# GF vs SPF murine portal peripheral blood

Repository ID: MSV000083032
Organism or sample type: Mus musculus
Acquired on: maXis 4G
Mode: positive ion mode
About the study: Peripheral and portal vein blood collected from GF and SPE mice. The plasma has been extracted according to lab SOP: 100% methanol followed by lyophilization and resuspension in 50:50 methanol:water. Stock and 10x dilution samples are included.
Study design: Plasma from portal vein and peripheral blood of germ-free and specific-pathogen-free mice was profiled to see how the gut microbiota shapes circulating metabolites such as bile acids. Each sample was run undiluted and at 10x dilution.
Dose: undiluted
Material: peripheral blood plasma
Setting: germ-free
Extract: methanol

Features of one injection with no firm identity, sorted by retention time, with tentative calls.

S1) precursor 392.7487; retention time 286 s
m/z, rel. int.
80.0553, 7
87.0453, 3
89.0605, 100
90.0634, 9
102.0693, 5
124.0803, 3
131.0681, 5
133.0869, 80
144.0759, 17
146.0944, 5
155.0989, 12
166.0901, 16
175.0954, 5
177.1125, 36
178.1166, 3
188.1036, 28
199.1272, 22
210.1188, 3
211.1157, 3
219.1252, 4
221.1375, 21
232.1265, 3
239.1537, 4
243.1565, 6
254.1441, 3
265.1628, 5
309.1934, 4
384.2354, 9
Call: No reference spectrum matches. No formula scored well. Low-mass fragments fit 133.0869 C6H13O3+, 89.0605 C4H9O2+. Commonly read as 133.0869 (polyethylene glycol unit), 89.0605 (polyethylene glycol unit), though other structures fit.

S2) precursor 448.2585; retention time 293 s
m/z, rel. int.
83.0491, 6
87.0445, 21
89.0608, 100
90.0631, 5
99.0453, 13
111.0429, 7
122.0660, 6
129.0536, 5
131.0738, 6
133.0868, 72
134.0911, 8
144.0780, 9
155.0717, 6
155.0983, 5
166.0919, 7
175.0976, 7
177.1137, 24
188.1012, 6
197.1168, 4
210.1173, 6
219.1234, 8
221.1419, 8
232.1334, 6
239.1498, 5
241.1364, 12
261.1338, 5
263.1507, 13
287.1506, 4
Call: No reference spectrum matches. No formula scored well. Low-mass fragments fit 155.0717 C8H11O3+, 133.0868 C6H13O3+, 99.0453 C5H7O2+, 89.0608 C4H9O2+, 87.0445 C4H7O2+. Commonly read as 133.0868 (polyethylene glycol unit), 89.0608 (polyethylene glycol unit), though other structures fit.

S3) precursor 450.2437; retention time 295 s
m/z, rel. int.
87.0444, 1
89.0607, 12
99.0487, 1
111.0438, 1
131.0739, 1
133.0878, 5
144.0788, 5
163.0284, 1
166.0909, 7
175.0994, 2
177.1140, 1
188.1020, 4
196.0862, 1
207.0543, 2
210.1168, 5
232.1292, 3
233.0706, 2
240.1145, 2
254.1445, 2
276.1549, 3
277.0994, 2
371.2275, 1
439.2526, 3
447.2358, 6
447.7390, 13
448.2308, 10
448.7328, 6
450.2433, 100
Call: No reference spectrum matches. No formula scored well. Low-mass fragments fit 89.0607 C4H9O2+, 87.0444 C4H7O2+. Commonly read as 89.0607 (polyethylene glycol unit), though other structures fit.

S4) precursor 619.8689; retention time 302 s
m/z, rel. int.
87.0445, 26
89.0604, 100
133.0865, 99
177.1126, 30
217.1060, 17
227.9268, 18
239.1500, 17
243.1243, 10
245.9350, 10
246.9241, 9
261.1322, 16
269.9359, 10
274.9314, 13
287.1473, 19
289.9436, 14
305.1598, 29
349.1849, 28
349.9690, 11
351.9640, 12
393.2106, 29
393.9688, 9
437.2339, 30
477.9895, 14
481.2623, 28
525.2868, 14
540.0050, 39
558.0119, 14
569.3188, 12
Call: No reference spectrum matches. No formula scored well. Low-mass fragments fit 89.0604 C4H9O2+, 87.0445 C4H7O2+. Commonly read as 89.0604 (polyethylene glycol unit), though other structures fit.

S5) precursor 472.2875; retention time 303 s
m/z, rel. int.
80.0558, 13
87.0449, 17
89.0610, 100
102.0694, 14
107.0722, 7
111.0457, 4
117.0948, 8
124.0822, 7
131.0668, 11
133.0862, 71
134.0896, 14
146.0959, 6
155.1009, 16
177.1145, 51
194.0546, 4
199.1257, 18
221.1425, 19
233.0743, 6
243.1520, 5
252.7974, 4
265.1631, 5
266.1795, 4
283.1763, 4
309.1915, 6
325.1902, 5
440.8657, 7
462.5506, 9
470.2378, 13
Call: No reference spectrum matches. No formula scored well. Low-mass fragments fit 89.0610 C4H9O2+, 87.0449 C4H7O2+. Commonly read as 89.0610 (polyethylene glycol unit), though other structures fit.

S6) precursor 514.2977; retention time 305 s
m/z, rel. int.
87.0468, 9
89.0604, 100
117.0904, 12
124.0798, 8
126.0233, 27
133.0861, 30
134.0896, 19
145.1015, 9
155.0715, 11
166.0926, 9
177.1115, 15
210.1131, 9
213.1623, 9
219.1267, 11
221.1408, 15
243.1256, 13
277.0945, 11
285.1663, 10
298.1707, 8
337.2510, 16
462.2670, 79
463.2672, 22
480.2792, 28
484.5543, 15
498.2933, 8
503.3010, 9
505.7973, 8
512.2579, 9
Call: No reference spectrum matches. No formula scored well. Low-mass fragments fit 155.0715 C8H11O3+, 145.1015 C11H13+, 89.0604 C4H9O2+. Commonly read as 89.0604 (polyethylene glycol unit), though other structures fit.

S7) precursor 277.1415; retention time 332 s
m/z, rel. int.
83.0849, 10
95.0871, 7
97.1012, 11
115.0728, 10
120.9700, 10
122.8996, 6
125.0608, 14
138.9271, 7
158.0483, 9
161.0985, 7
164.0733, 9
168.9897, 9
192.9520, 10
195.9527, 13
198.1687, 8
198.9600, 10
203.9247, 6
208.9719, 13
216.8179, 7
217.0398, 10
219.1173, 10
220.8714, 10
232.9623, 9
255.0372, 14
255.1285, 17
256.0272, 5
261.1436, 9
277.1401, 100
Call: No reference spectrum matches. No formula scored well. Low-mass fragments fit 125.0608 C7H9O2+, 97.1012 C7H13+.

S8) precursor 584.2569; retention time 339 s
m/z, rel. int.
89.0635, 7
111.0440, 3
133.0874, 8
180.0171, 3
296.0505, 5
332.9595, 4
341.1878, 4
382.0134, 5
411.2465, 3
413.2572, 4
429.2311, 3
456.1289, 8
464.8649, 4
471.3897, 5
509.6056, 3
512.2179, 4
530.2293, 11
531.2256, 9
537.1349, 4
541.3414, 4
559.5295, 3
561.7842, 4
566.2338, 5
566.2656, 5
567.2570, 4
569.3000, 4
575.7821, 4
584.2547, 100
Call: Best ion formula, uncertain: C29H36ClFN7O3+. A better scan would help confirm this.

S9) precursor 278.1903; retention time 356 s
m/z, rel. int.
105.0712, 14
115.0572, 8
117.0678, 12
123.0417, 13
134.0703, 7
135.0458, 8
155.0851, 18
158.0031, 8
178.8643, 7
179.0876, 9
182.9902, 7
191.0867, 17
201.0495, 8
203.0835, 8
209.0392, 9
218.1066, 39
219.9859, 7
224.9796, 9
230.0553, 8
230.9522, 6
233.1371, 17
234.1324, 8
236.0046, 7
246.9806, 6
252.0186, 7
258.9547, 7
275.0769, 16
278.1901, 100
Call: Ion formula C20H24N+; adduct and structure open.

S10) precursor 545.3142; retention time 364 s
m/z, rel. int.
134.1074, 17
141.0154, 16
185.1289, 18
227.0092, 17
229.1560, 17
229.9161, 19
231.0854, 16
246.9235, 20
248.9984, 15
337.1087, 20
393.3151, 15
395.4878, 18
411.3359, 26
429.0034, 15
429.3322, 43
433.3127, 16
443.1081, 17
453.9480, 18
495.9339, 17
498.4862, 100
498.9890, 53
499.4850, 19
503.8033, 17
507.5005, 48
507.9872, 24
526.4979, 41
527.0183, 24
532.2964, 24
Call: Best ion formula, uncertain: C28H49O8S+. A better scan would help confirm this. Much of the strong signal is not assigned to this ion.

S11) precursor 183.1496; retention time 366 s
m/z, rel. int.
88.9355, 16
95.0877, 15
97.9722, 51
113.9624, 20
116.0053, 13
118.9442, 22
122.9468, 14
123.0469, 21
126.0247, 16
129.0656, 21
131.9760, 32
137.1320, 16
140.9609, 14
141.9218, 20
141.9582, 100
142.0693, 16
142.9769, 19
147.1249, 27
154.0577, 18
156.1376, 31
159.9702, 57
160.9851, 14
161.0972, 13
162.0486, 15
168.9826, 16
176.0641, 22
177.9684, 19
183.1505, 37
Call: Best ion formula, uncertain: C10H19N2O+. This spectrum alone may not be enough to confirm it. Much of the strong signal is not assigned to this ion.

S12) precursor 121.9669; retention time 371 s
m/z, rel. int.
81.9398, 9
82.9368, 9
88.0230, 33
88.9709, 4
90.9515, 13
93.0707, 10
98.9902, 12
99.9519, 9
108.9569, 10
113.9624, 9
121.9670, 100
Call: Likely inorganic or metal-containing ion. (p = 0.65)

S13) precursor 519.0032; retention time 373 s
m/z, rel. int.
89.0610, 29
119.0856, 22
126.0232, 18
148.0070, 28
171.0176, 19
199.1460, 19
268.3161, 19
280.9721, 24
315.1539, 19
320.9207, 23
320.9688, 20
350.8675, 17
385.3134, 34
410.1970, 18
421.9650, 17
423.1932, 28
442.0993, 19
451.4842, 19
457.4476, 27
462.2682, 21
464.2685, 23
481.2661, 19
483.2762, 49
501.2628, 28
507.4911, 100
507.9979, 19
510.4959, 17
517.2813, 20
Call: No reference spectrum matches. No formula scored well. Low-mass fragments fit 119.0856 C9H11+, 89.0610 C4H9O2+. Commonly read as 89.0610 (polyethylene glycol unit), though other structures fit.

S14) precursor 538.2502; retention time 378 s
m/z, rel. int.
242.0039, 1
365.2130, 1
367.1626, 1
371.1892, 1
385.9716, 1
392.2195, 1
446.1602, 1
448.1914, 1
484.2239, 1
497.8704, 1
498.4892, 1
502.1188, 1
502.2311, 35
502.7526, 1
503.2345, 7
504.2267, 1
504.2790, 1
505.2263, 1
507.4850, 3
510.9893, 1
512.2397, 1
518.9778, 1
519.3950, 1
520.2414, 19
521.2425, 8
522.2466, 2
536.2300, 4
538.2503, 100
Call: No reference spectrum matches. No formula scored well. Neutral losses: H2O to 520.2414, 2 H2O to 502.2311.

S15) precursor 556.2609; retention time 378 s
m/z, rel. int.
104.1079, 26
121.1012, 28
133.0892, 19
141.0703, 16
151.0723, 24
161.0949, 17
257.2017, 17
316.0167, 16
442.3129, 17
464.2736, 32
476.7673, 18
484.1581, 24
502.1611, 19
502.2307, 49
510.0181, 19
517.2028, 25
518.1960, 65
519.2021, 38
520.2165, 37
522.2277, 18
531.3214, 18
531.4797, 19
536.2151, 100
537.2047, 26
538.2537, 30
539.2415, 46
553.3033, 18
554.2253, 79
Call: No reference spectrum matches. No formula scored well. Neutral losses: H2O to 538.2537, 3 H2O to 502.2307. Low-mass fragments fit 141.0703 C11H9+, 121.1012 C9H13+, 104.1079 C5H14NO+. Commonly read as 104.1079 (choline), though other structures fit.

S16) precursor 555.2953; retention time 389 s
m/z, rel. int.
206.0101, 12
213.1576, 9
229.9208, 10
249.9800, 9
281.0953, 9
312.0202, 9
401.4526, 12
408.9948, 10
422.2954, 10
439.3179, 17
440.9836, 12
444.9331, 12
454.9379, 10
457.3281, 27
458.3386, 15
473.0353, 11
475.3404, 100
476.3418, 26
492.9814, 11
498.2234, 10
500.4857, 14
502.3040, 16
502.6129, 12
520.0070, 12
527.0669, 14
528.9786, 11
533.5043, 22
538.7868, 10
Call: Best ion formula, uncertain: C27H48NaO8S+. Much of the strong signal is not assigned to this ion.

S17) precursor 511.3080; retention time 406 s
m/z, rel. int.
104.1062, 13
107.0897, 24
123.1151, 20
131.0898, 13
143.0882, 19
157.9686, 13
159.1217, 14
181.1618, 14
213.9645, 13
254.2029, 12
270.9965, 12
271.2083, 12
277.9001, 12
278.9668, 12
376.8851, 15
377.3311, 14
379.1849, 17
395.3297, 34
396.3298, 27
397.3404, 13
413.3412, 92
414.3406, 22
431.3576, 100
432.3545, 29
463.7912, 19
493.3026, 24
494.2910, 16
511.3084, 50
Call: Best ion formula, uncertain: C28H47O6S+. A better scan would help confirm this. Much of the strong signal is not assigned to this ion.

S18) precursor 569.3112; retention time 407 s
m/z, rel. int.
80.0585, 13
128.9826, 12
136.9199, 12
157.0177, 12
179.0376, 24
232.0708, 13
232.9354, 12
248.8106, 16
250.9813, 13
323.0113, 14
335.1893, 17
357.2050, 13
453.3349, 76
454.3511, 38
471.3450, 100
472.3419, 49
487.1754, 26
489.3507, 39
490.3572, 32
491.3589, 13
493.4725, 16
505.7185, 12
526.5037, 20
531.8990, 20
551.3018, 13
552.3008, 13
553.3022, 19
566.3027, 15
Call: C28H50NaO8S+; most likely C28H50O8S as [M+Na]+. No structure assigned.

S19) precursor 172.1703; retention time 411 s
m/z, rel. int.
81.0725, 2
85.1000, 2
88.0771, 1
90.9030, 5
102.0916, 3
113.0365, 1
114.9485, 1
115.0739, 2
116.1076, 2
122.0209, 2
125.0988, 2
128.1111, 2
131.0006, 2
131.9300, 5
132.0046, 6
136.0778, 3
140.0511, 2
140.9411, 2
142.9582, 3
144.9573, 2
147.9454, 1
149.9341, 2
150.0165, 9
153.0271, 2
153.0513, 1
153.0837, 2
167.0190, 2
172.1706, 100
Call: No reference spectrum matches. No formula scored well. Neutral losses: C4H8 to 116.1076.
